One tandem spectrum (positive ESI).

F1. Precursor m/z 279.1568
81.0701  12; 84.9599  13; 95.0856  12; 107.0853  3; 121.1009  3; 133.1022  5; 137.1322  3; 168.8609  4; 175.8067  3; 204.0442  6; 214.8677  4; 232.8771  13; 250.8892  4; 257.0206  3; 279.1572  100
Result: Best ion formula, uncertain: C14H24NaO4+. A better scan would help confirm this. Elutes at 260 s.

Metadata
Species: Mus musculus
Acquired on: Q Exactive
Method: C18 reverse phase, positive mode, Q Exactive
Material: serum
Health: healthy
Extract: methanol-water (4:1)
Treatment: control (no sleep deprivation)
Strain: C57BL/6N
Project: ONR Primary - plasma
Repository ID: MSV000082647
